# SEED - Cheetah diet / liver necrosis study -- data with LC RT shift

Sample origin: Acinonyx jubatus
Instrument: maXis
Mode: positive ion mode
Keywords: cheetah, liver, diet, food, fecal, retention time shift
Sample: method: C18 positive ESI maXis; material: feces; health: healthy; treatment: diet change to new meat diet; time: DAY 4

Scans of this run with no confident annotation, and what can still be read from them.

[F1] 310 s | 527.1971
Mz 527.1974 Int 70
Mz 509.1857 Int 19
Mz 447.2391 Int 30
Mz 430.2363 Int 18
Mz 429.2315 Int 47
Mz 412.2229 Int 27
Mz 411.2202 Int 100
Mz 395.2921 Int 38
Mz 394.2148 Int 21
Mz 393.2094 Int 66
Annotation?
Mass differences fit H2O to 509.1857, SO3 to 447.2391.

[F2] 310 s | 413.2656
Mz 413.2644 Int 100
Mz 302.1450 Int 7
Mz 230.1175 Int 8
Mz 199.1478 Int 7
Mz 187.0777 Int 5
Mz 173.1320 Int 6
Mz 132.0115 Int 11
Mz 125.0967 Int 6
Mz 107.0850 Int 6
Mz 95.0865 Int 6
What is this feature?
Tentative composition C24H38NaO4+.

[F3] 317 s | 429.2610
Mz 429.2605 Int 100 = C24H38NaO5+ precursor
Mz 427.2421 Int 8
Mz 413.3006 Int 7
Mz 253.1968 Int 15
Mz 159.1184 Int 11
Mz 148.0042 Int 10
Mz 145.1002 Int 11 = C11H13+
Mz 133.0986 Int 9
Mz 107.0847 Int 13 = C8H11+
Mz 95.0850 Int 13 = C7H11+
Best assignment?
Ion formula C24H38NaO5+; adduct and structure open. This scan alone may not settle the call. Estimated probability 0.93.

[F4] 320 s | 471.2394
Mz 356.2657 Int 23
Mz 355.2615 Int 86
Mz 337.2505 Int 44
Mz 319.2404 Int 18
Mz 310.2606 Int 34
Mz 309.2563 Int 100 = C23H33+
Mz 245.1520 Int 18 = C16H21O2+
Mz 215.1781 Int 21 = C16H23+
Mz 147.1163 Int 19 = C11H15+
Mz 145.1004 Int 20 = C11H13+
What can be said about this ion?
Likely formula C24H38O7S ([M+H]+, ion C24H39O7S+). Class: Steroids and steroid derivatives. Estimated probability 0.85.
Possible structures for C24H38O7S [M+H]+ (probability): CC(CCC(=O)O)C1CCC2C3CCC4CC(OS(=O)(=O)O)CCC4(C)C3CC(=O)C12C (in silico) (13%); none of these (87%)

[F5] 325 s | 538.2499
Mz 538.2488 Int 100 = C30H34F2N3O4+ precursor
Mz 535.3524 Int 2
Mz 522.2366 Int 2
Mz 521.2403 Int 7
Mz 520.2402 Int 17 = C30H32F2N3O3+ (H2O lost)
Mz 504.2294 Int 1 = C29H31FN3O4+ (CH3F lost)
Mz 503.2315 Int 3
Mz 502.2292 Int 14 = C30H30F2N3O2+ (2 H2O lost)
Mz 165.0915 Int 2 = C7H14FO3+
Mz 162.1136 Int 5
What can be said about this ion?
Tentative composition C30H34F2N3O4+. This scan alone may not settle the call. Estimated probability 0.70.
Possible structures for C30H33F2N3O4 [M+H]+ (probability): CC(C)(O)c1ccc(CN2CCC(c3ccc4ncc(C5CCC(=O)NC5=O)cc4c3F)C(C)(O)C2)cc1F (14%); Cc1cccc(C(F)F)c1Oc1ccc(C(C)(C)O)cc1-c1cn(C)c(=O)c2[nH]c(C(=O)NC(C)(C)C)cc12 (4%); none of these (82%)

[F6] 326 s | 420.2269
Mz 297.1482 Int 2
Mz 296.1465 Int 20
Mz 295.1430 Int 100 = C18H19N2O2+
Mz 280.1199 Int 3
Mz 277.1325 Int 2
Mz 235.1229 Int 2
Mz 180.1014 Int 9 = C10H14NO2+
Mz 167.0887 Int 3
Mz 166.0855 Int 30 = C9H12NO2+
Mz 130.0643 Int 15 = C9H8N+
What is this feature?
Tentative composition C25H30N3O3+. Estimated probability 0.61.

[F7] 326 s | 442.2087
Mz 442.2093 Int 100 = C25H29N3NaO3+ precursor
Mz 325.1506 Int 13 = C17H22N2NaO3+
Mz 318.1288 Int 24
Mz 317.1264 Int 77 = C20H17N2O2+
Mz 313.1514 Int 32 = C16H22N2NaO3+
Mz 221.0648 Int 14
Mz 202.0839 Int 30 = C10H13NNaO2+
Mz 189.0733 Int 18
Mz 188.0678 Int 44 = C9H11NNaO2+
Mz 130.0649 Int 21 = C9H8N+
Best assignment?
Likely formula C25H29N3O3 ([M+Na]+, ion C25H29N3NaO3+). Estimated probability 0.77.

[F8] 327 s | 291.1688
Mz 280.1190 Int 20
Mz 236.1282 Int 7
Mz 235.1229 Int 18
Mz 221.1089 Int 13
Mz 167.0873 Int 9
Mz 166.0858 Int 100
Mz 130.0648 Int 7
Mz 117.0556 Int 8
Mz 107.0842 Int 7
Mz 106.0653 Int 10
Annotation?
Small ions: 130.0648 C9H8N+, 106.0653 C7H8N+. Ranked ion formulas (unconfirmed): C16H23N2O3+, score 0.13.

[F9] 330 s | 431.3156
Mz 431.3184 Int 45 = C27H43O4+ precursor
Mz 429.2603 Int 51
Mz 325.2352 Int 19 = C19H33O4+
Mz 287.2204 Int 40 = C16H31O4+
Mz 269.2072 Int 25
Mz 205.1965 Int 25
Mz 159.1157 Int 16 = C12H15+
Mz 135.1164 Int 16 = C10H15+
Mz 109.0995 Int 17
Mz 85.0278 Int 100 = C4H5O2+
Which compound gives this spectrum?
Ion formula C27H43O4+; adduct and structure open. This scan alone may not settle the call. Estimated probability 0.97.

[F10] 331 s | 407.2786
Mz 354.2561 Int 22
Mz 353.2468 Int 100 = C24H33O2+ (3 H2O lost)
Mz 343.2624 Int 30 = C23H35O2+ (CH2O2 + H2O lost)
Mz 335.2360 Int 43 = C24H31O+ (H8O4 lost)
Mz 325.2502 Int 28 = C23H33O+ (CH6O4 lost)
Mz 213.1635 Int 70 = C16H21+
Mz 157.1025 Int 25
Mz 145.1023 Int 24
Mz 141.0894 Int 24
Mz 131.0859 Int 43 = C10H11+
What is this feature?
Likely formula C24H38O5 ([M+H]+, ion C24H39O5+). Estimated probability 0.86.
Possible structures for C24H38O5 [M+H]+ (probability): CC(CCC(=O)O)C1CCC2C3C(=CC(O)C12C)C1(C)CCC(O)CC1CC3O (10%); 3alpha,12beta-Dihydroxy-11-oxo-5beta-cholan-24-oic Acid, CC(CCC(=O)O)C1CCC2C3CCC4CC(O)CCC4(C)C3C(=O)C(O)C12C (6%); CC(CCC(=O)O)C1CCC2C3C(O)CC4CC(O)CCC4(C)C3C(=O)CC12C (3%); none of these (81%)

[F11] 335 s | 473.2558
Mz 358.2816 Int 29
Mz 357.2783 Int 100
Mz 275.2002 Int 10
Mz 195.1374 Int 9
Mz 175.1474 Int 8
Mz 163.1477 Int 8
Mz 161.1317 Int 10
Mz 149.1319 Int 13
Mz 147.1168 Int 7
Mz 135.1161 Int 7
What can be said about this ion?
Ion formula C24H41O7S+; adduct and structure open. Some main peaks are unassigned, so the spectrum may be mixed.

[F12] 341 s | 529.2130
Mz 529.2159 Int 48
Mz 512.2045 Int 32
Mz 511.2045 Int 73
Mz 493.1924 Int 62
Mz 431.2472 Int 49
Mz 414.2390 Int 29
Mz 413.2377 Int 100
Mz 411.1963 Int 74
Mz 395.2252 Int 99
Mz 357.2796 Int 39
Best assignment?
Mass differences fit 2 H2O to 493.1924. Ranked ion formulas (unconfirmed): C23H37N4O6S2+, score 0.09.

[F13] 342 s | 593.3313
Mz 469.2515 Int 4
Mz 468.2481 Int 12 = C26H34N3O5+
Mz 344.1713 Int 9
Mz 343.1646 Int 12 = C19H23N2O4+
Mz 304.1725 Int 13
Mz 303.1694 Int 63 = C17H23N2O3+
Mz 181.1046 Int 12
Mz 180.1012 Int 100 = C10H14NO2+
Mz 124.0752 Int 5 = C7H10NO+
Which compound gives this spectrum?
Tentatively Urobilinogen, CCC1=C(C)C(Cc2[nH]c(Cc3[nH]c(CC4NC(=O)C(C)=C4CC)c(C)c3CCC(=O)O)c(CCC(=O)O)c2C)NC1=O (C33H44N4O6, [M+H]+). Class: Tetrapyrroles and derivatives. Estimated probability 0.65.
Possible structures for C33H44N4O6 [M+H]+ (probability): Urobilinogen, CCC1=C(C)C(Cc2[nH]c(Cc3[nH]c(CC4NC(=O)C(C)=C4CC)c(C)c3CCC(=O)O)c(CCC(=O)O)c2C)NC1=O (65%); CCC1=C(C)C(Cc2[nH]c(Cc3[nH]c(CC4NC(=O)C(CC)=C4C)c(C)c3CCC(=O)O)c(CCC(=O)O)c2C)NC1=O (6%); none of these (29%)

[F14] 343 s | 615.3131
Mz 615.3132 Int 36 = C33H44N4NaO6+ precursor
Mz 490.2293 Int 10 = C26H33N3NaO5+
Mz 347.1281 Int 9 = C22H19O4+
Mz 326.1540 Int 10
Mz 325.1514 Int 47 = C17H22N2NaO3+
Mz 314.1543 Int 18
Mz 313.1514 Int 100 = C16H22N2NaO3+
Mz 303.1694 Int 14 = C17H23N2O3+
Mz 202.0833 Int 47 = C10H13NNaO2+
Mz 180.1012 Int 29 = C10H14NO2+
Identity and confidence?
Tentatively Urobilinogen, CCC1=C(C)C(Cc2[nH]c(Cc3[nH]c(CC4NC(=O)C(C)=C4CC)c(C)c3CCC(=O)O)c(CCC(=O)O)c2C)NC1=O (C33H44N4O6, [M+Na]+). Class: Tetrapyrroles and derivatives. Estimated probability 0.54.
Possible structures for C33H44N4O6 [M+Na]+ (probability): Urobilinogen, CCC1=C(C)C(Cc2[nH]c(Cc3[nH]c(CC4NC(=O)C(C)=C4CC)c(C)c3CCC(=O)O)c(CCC(=O)O)c2C)NC1=O (54%); CCC1=C(C)C(Cc2[nH]c(Cc3[nH]c(CC4NC(=O)C(CC)=C4C)c(C)c3CCC(=O)O)c(CCC(=O)O)c2C)NC1=O (16%); none of these (30%)

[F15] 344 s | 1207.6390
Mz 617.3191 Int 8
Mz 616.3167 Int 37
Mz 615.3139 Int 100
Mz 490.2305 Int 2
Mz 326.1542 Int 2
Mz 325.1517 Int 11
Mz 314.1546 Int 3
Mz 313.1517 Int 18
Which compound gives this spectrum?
Ion formula C66H88N8NaO12+; adduct and structure open. Some main peaks are unassigned, so the spectrum may be mixed.

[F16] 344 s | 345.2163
Mz 345.2156 Int 27 = C20H29N2O3+ precursor
Mz 286.1996 Int 18
Mz 285.1960 Int 100 = C18H25N2O+ (C2H4O2 lost)
Mz 284.2003 Int 43 = C19H26NO+ (CH3NO2 lost)
Mz 219.0757 Int 17 = C11H11N2O3+
Mz 206.0682 Int 15 = C10H10N2O3+•
Mz 184.0755 Int 18 = C12H10NO+
Mz 180.1011 Int 75 = C10H14NO2+
Mz 147.0553 Int 18 = C8H7N2O+
Mz 146.0591 Int 34 = C9H8NO+
Best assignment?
Likely formula C20H28N2O3 ([M+H]+, ion C20H29N2O3+). This scan alone may not settle the call. Estimated probability 0.80.

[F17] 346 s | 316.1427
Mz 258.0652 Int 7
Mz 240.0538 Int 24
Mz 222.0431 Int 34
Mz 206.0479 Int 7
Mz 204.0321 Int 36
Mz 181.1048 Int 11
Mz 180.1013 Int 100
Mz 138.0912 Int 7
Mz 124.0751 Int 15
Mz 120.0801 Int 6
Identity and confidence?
Likely calcium adduct ion: CaC13H26NO5+. Estimated probability 0.51.

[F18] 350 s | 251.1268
Mz 210.1205 Int 8
Mz 209.1162 Int 100 = C12H17O3+ (C2H2O lost)
Mz 205.1241 Int 4
Mz 154.0586 Int 6
Mz 153.0540 Int 74 = C8H9O3+ (C6H10O lost)
Mz 145.0998 Int 4
Mz 139.0378 Int 38 = C7H7O3+
Mz 136.0446 Int 4
Mz 135.0437 Int 48 = C8H7O2+
Mz 121.0289 Int 8 = C7H5O2+
What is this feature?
Likely formula C14H18O4 ([M+H]+, ion C14H19O4+). Estimated probability 0.79.

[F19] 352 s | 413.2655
Mz 413.2660 Int 100 = C24H38NaO4+ precursor
Mz 411.2497 Int 33
Mz 397.3068 Int 8
Mz 197.1317 Int 9 = C15H17+
Mz 161.1323 Int 7 = C12H17+
Mz 159.1170 Int 10 = C12H15+
Mz 157.1014 Int 9 = C12H13+
Mz 147.1158 Int 9 = C11H15+
Mz 145.0983 Int 8
Mz 133.0990 Int 9
Which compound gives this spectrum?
Ion formula C24H38NaO4+; adduct and structure open. Estimated probability 1.00.

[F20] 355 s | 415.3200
Mz 397.3089 Int 36 = C27H41O2+ (H2O lost)
Mz 357.2764 Int 100 = C24H37O2+ (C3H6O lost)
Mz 303.2296 Int 27 = C20H31O2+
Mz 161.1304 Int 33
Mz 159.1160 Int 39 = C12H15+
Mz 147.1161 Int 37 = C11H15+
Mz 145.1001 Int 32 = C11H13+
Mz 133.1010 Int 38 = C10H13+
Mz 107.0854 Int 29 = C8H11+
Mz 105.0695 Int 24 = C8H9+
Which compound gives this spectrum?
Tentatively CC(CCC(=O)OCCCO)C1CCC2C3CCC4CC(O)CCC4(C)C3CC(O)C12C or a related isomer (C27H46O5, [M+H-2H2O]+). Estimated probability 0.60.
Possible structures (probability): CC(CCC(=O)OCCCO)C1CCC2C3CCC4CC(O)CCC4(C)C3CC(O)C12C as [M+H-2H2O]+ (30%); CC(CCC(=O)OCCCO)C1CCC2C3C(O)CC4CC(O)CCC4(C)C3CCC12C as [M+H-2H2O]+ (14%); C=CCOC(=O)CCC(C)C1CCC2C3CCC4CC(O)CCC4(C)C3CC(O)C12C as [M+H-H2O]+ (7%); COCCOC(=O)CCC(C)C1CCC2C3CCC4CC(O)CCC4(C)C3CC(O)C12C as [M+H-2H2O]+ (3%); none of these (46%)

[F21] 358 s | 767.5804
Mz 375.2883 Int 6 = C24H39O3+
Mz 359.2856 Int 4
Mz 358.2819 Int 30
Mz 357.2782 Int 100 = C24H37O2+
Mz 340.2720 Int 4
Mz 339.2674 Int 15 = C24H35O+
Mz 321.2577 Int 3
Mz 261.1851 Int 3
Mz 161.1324 Int 3
Mz 135.1163 Int 4 = C10H15+
What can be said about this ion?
Tentatively CC(CCC(=O)OC1CCC2(C)C(CCC3C2CC(O)C2(C)C(C(C)CCC(=O)O)CCC32)C1)C1CCC2C3CCC4CC(O)CCC4(C)C3CC(O)C12C or a related isomer (C48H78O7, [M+H]+). Estimated probability 0.52.
Possible structures for C48H78O7 [M+H]+ (probability): CC(CCC(=O)OC1CCC2(C)C(C1)CC(O)C1C2CCC2(C)C(C(C)CCC(=O)O)CCC12)C1CCC2C3C(O)CC4CC(O)CCC4(C)C3CCC12C (12%); CC(CCC(=O)OC1CCC2(C)C(CCC3C2CC(O)C2(C)C(C(C)CCC(=O)O)CCC32)C1)C1CCC2C3CCC4CC(O)CCC4(C)C3CC(O)C12C (8%); CC(CCC(=O)O)C1CCC2C3C(O)CC4CC(OC(=O)CCC(C)C5CCC6C7CCC8CC(O)CCC8(C)C7CC(O)C56C)CCC4(C)C3CCC12C (3%); CC(CCC(=O)OC1CCC2(C)C(C1)CC(O)C1C2CCC2(C)C(C(C)CCC(=O)O)CCC12)C1CCC2C3CC(O)C4CC(O)CCC4(C)C3CCC12C (3%); CC(CCC(=O)OC1CC2CC(O)CCC2(C)C2CCC3(C)C(C(C)CCC(=O)O)CCC3C12)C1CCC2C3C(O)CC4CC(O)CCC4(C)C3CCC12C (3%); none of these (71%)

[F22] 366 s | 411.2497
Mz 411.2499 Int 100 = C24H36NaO4+ precursor
Mz 395.2942 Int 24
Mz 353.2441 Int 10 = C22H34NaO2+ (C2H2O2 lost)
Mz 253.1956 Int 6
Mz 211.1466 Int 6 = C16H19+
Mz 199.1464 Int 6 = C15H19+
Mz 197.1316 Int 10 = C15H17+
Mz 171.1159 Int 6 = C13H15+
Mz 147.1156 Int 7 = C11H15+
Mz 119.0846 Int 7 = C9H11+
What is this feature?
Tentative composition C24H36NaO4+. Estimated probability 0.59.

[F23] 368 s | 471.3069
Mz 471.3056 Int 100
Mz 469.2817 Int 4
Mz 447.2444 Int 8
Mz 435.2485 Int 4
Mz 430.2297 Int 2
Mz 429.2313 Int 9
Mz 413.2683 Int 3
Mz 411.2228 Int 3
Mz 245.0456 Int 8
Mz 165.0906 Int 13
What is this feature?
Ion formula C27H44NaO5+; adduct and structure open. Another ion of the same compound would help confirm this.

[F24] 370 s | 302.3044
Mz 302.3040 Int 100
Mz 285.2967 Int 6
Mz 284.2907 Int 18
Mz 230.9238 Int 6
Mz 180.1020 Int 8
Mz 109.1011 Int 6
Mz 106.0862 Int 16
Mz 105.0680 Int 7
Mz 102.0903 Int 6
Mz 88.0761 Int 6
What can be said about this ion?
Ion formula C18H40NO2+; adduct and structure open.

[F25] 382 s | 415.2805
Mz 415.2811 Int 100 = C24H40NaO4+ precursor
Mz 413.2653 Int 73
Mz 358.2807 Int 20
Mz 357.2781 Int 64 = C24H37O2+ (H3NaO2 lost)
Mz 355.2614 Int 13 = C24H35O2+ (H5NaO2 lost)
Mz 247.1681 Int 11 = C16H23O2+
Mz 147.1174 Int 14
Mz 135.1165 Int 14 = C10H15+
Mz 133.1006 Int 11 = C10H13+
Mz 107.0849 Int 11 = C8H11+
Identity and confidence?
Ion formula C24H40NaO4+; adduct and structure open. Estimated probability 1.00.

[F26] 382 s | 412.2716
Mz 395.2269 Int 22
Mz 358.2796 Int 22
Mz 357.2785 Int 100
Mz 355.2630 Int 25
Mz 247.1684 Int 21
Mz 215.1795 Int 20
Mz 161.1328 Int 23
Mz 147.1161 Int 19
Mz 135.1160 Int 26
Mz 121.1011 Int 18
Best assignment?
Small ions: 147.1161 C11H15+, 135.1160 C10H15+, 121.1011 C9H13+.

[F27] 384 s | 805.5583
Mz 433.2921 Int 6
Mz 416.2844 Int 11
Mz 415.2806 Int 48 = C24H40NaO4+
Mz 414.2690 Int 28
Mz 413.2656 Int 100
Mz 358.2796 Int 3
Mz 357.2781 Int 10 = C24H37O2+
Identity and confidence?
Tentatively CC(CCC(=O)O)C1CCC2C3C(O)CC4CC(OC(=O)CCC(C)C5CCC6C7C(O)CC8CC(O)CCC8(C)C7CC(O)C56C)CCC4(C)C3CCC12C or a related isomer (C48H78O8, [M+Na]+). Another ion of the same compound would help confirm this. Estimated probability 0.50.

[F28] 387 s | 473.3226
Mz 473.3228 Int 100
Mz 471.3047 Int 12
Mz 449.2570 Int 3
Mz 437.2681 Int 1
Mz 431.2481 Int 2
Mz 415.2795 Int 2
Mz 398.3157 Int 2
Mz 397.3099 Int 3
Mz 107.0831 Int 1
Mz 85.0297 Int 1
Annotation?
Ion formula C27H46NaO5+; adduct and structure open.

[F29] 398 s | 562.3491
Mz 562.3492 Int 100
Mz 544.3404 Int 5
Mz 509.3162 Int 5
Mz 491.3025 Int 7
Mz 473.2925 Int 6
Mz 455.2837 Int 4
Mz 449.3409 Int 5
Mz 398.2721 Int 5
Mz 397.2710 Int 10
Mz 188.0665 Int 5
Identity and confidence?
[M+Na]+ of C33H49NO5; probably Phe-DCA, CC(CCC(=O)NC(Cc1ccccc1)C(=O)O)C1CCC2C3CCC4CC(O)CCC4(C)C3CC(O)C12C or a near isomer.

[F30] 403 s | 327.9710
Mz 327.9717 Int 100 = C9H6Cl2F6NO+ precursor
Mz 293.9937 Int 10
Mz 293.0008 Int 25
Mz 291.9950 Int 45 = C9H5ClF6NO+ (HCl lost)
Mz 266.9795 Int 9
Mz 264.9834 Int 34 = C8H4ClF6O+ (CH2ClN lost)
Mz 144.0020 Int 16 = C3H5ClF2NO+
Mz 142.0045 Int 53 = C6H5ClNO+
Mz 116.9902 Int 11
Mz 114.9944 Int 6 = C5H4ClO+
Annotation?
Likely formula C9H5Cl2F6NO ([M+H]+, ion C9H6Cl2F6NO+). Estimated probability 0.89.
Possible structures for C9H5Cl2F6NO [M+H]+ (probability): 2,5-dichloro-4-(1,1,2,3,3,3-hexafluoropropoxy)aniline, Nc1cc(Cl)c(OC(F)(F)C(F)C(F)(F)F)cc1Cl (48%); Nc1c(Cl)cc(OC(F)(F)C(F)C(F)(F)F)cc1Cl (in silico) (3%); none of these (49%)
